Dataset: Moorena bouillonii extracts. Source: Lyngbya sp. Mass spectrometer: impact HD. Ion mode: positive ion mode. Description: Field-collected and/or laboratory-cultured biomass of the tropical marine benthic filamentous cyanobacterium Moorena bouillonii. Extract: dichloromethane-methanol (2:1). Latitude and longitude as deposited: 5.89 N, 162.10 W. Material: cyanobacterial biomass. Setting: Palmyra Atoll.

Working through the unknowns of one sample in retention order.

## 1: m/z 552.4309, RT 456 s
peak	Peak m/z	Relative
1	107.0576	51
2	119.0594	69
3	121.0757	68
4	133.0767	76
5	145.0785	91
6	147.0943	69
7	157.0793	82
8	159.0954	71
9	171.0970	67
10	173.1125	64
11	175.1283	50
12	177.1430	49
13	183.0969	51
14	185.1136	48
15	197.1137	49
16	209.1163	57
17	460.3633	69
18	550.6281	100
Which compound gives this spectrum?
Fragments with one fitting formula: 121.0757 C7H9N2+.

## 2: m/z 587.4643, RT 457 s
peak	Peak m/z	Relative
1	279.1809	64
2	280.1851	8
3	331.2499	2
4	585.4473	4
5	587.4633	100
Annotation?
Ranked ion formulas (unconfirmed): C32H63N2O7+ 0.32.

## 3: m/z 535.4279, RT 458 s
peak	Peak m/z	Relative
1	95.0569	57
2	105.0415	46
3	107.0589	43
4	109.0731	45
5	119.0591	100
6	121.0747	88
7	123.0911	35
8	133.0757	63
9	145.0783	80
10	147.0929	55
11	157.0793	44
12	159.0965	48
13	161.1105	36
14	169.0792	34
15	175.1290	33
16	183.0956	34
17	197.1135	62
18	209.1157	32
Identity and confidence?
Fragments with one fitting formula: 133.0757 C8H9N2+, 123.0911 C7H11N2+.

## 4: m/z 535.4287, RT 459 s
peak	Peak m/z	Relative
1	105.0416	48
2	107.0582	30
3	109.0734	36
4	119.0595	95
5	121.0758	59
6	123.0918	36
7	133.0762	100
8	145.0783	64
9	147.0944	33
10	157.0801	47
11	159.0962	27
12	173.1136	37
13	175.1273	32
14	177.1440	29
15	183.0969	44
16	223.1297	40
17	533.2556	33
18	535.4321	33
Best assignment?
Fragments with one fitting formula: 133.0762 C8H9N2+, 123.0918 C7H11N2+, 121.0758 C7H9N2+.

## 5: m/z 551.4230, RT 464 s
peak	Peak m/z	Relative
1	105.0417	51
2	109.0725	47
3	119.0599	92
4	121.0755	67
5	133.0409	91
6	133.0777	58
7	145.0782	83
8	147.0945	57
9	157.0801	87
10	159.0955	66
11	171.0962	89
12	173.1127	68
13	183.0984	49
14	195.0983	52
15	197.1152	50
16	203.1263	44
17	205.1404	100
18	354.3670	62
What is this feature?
Fragments with one fitting formula: 121.0755 C7H9N2+, 119.0599 C7H7N2+.

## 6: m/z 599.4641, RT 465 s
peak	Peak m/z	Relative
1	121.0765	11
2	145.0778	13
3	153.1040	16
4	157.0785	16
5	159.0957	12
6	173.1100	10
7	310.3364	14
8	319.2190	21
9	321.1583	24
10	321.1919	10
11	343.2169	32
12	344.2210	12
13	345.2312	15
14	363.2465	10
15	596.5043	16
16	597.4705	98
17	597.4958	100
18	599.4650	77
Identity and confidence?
Fragments with one fitting formula: 121.0765 C7H9N2+.

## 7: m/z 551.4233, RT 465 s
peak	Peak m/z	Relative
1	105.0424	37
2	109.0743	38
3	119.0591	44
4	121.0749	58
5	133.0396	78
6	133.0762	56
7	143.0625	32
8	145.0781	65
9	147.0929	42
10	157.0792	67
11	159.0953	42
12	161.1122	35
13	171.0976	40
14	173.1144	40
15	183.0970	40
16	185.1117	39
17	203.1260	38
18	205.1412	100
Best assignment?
Fragments with one fitting formula: 133.0762 C8H9N2+.

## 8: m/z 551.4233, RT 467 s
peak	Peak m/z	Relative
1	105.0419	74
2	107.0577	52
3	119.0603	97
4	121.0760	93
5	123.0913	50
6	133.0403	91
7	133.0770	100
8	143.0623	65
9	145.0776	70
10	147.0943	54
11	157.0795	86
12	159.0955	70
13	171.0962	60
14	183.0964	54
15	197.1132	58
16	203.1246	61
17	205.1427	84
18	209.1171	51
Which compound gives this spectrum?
Fragments with one fitting formula: 123.0913 C7H11N2+, 121.0760 C7H9N2+, 119.0603 C7H7N2+.

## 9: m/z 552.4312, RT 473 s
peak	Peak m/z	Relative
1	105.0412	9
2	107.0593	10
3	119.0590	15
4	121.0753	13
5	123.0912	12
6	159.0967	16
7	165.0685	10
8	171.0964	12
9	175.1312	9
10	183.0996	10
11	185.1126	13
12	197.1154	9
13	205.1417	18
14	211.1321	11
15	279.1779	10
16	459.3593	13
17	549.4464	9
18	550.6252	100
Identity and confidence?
Fragments with one fitting formula: 123.0912 C7H11N2+.

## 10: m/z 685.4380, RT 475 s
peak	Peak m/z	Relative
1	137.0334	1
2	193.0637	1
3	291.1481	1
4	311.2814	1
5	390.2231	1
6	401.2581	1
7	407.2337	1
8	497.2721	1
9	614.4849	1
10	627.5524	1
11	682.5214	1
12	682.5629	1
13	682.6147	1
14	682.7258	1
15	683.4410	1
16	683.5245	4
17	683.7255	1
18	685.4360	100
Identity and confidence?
Ion formula C42H63NaO4P+; adduct and structure open. Another ion of the same compound would help confirm this.

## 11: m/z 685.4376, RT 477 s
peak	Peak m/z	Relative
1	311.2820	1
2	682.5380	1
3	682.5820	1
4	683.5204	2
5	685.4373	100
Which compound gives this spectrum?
Ion formula C42H63NaO4P+; adduct and structure open. Another ion of the same compound would help confirm this.

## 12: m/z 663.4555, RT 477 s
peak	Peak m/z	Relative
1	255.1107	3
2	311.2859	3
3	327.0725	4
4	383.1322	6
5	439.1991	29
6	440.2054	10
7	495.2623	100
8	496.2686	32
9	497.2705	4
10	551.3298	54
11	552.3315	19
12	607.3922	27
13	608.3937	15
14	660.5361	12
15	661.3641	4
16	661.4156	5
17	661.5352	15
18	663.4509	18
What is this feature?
Ion formula C42H64O4P+; adduct and structure open. This scan alone may not settle the call.

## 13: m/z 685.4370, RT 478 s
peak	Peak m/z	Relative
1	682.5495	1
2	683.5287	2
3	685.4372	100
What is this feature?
Ion formula C42H63NaO4P+; adduct and structure open. Another ion of the same compound would help confirm this.

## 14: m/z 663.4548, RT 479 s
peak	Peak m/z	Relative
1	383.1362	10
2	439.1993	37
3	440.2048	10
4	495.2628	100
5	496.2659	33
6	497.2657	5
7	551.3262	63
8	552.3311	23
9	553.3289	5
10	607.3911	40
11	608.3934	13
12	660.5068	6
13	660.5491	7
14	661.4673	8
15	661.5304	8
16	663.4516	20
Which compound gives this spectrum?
Ion formula C42H64O4P+; adduct and structure open. This scan alone may not settle the call.

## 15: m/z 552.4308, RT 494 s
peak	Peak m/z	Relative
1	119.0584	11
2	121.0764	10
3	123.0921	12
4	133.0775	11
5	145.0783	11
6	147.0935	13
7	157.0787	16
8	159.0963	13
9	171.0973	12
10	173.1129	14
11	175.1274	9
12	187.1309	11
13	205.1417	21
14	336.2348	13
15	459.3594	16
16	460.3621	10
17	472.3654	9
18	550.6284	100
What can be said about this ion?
Fragments with one fitting formula: 123.0921 C7H11N2+, 121.0764 C7H9N2+.

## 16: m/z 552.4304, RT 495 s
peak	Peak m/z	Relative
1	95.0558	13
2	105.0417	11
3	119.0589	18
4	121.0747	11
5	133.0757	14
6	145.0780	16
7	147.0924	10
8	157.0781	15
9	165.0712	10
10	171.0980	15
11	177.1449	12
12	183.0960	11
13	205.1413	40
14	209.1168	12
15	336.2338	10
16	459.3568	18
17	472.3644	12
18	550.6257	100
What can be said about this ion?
Fragments with one fitting formula: 133.0757 C8H9N2+.

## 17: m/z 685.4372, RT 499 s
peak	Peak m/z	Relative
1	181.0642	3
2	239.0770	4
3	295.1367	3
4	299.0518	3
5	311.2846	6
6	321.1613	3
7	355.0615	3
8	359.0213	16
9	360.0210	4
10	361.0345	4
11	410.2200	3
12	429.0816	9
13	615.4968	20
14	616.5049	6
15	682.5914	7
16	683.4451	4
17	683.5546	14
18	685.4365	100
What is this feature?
Best ion formula, uncertain: C42H63NaO4P+. Another ion of the same compound would help confirm this.

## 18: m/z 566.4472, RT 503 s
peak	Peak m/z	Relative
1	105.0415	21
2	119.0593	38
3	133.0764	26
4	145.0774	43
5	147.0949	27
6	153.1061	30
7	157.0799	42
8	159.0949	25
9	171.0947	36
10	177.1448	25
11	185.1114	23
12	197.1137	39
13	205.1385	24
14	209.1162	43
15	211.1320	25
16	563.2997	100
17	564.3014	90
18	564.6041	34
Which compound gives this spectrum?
Fragments with one fitting formula: 133.0764 C8H9N2+.

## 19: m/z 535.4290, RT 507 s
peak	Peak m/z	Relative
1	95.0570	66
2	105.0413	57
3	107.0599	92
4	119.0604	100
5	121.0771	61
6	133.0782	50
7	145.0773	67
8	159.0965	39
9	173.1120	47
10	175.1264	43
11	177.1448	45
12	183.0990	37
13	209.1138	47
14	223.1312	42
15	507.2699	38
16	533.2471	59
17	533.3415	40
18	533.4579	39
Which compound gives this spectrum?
Fragments with one fitting formula: 119.0604 C7H7N2+, 107.0599 C6H7N2+.

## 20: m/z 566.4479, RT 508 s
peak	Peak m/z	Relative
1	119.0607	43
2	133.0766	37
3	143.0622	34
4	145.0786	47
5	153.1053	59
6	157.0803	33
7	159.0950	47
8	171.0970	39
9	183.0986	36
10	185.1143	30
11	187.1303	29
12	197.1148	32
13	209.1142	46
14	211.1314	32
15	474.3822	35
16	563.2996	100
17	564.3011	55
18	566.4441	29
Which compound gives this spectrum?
Fragments with one fitting formula: 133.0766 C8H9N2+, 119.0607 C7H7N2+.

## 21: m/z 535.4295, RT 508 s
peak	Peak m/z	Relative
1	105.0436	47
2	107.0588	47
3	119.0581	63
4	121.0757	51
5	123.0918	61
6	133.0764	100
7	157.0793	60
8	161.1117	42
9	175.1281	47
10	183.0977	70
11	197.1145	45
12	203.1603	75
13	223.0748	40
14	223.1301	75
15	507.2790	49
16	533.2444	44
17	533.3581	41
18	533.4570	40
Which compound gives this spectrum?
Fragments with one fitting formula: 133.0764 C8H9N2+, 123.0918 C7H11N2+, 121.0757 C7H9N2+.

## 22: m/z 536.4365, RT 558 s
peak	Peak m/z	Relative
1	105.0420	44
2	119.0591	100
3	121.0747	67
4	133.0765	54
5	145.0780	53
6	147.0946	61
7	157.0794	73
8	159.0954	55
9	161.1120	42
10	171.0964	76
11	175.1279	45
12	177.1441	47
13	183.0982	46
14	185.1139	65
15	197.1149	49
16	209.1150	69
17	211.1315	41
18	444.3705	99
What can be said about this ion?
Fragments with one fitting formula: 133.0765 C8H9N2+.

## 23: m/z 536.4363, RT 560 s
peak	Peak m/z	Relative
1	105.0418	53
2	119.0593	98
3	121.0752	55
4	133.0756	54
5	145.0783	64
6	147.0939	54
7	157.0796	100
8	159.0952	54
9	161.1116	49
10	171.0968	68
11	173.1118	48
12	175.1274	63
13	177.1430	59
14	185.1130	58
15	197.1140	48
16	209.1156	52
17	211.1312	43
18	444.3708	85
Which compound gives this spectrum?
Fragments with one fitting formula: 133.0756 C8H9N2+.

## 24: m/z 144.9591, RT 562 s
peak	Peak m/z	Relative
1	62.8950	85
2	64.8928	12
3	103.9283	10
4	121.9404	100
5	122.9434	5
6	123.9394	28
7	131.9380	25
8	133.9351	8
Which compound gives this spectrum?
Likely inorganic or metal-containing ion. Estimated probability 0.80.

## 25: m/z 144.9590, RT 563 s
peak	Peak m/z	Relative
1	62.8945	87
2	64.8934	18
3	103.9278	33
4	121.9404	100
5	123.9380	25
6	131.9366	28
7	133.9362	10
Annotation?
Likely inorganic or metal-containing ion. Estimated probability 0.80.
